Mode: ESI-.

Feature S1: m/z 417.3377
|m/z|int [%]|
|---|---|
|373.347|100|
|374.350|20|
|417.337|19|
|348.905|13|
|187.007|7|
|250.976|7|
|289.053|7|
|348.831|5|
Best ion formula, uncertain: C27H45O3-. Collision energy 35.
Structure candidates for C27H46O3 [M-H]-, most likely first: 0.14 (2,3,4-tributyl-5-octylphenyl) hydrogen carbonate, CCCCCCCCc1cc(OC(=O)O)c(CCCC)c(CCCC)c1CCCC; 0.08 (2,3-didecylphenyl) hydrogen carbonate, CCCCCCCCCCc1cccc(OC(=O)O)c1CCCCCCCCCC; 0.07 6-eicosylsalicylic acid, CCCCCCCCCCCCCCCCCCCCc1cccc(O)c1C(=O)O; 0.07 (2,3-dihexyl-4-octylphenyl) hydrogen carbonate, CCCCCCCCc1ccc(OC(=O)O)c(CCCCCC)c1CCCCCC; 0.06 (2,3-diheptyl-4-hexylphenyl) hydrogen carbonate, CCCCCCCc1c(CCCCCC)ccc(OC(=O)O)c1CCCCCCC; 0.58 other
Peak assignments: 373.347 C26H45O- (loss of CO2); 417.337 C27H45O3- (precursor)

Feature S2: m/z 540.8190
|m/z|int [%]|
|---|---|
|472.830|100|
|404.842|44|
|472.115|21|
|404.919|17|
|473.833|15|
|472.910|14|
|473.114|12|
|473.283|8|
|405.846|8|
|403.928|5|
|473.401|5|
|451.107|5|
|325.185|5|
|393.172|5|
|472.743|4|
Likely inorganic or metal-containing ion. Collision energy 35.

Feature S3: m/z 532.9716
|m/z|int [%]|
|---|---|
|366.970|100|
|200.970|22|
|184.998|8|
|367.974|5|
Likely inorganic or metal-containing ion. Collision energy 35.

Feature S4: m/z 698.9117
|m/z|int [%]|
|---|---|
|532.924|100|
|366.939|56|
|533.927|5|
Likely inorganic or metal-containing ion. Collision energy 35.

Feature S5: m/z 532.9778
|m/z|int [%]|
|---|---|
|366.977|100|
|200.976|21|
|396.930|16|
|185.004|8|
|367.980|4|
Likely inorganic or metal-containing ion. Collision energy 35.

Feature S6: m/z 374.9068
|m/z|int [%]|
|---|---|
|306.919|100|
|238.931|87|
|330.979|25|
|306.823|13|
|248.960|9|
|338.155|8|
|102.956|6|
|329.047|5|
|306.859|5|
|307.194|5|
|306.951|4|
Probably not a sample metabolite as such: salt cluster ion, C5H5O10ClNa5-. Collision energy 35.

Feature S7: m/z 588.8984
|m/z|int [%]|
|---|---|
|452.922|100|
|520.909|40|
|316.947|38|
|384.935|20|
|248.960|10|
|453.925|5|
Likely inorganic or metal-containing ion. Collision energy 35.

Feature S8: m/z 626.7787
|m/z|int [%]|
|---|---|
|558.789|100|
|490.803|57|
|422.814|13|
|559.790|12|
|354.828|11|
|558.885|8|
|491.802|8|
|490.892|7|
Likely inorganic or metal-containing ion. Collision energy 35.
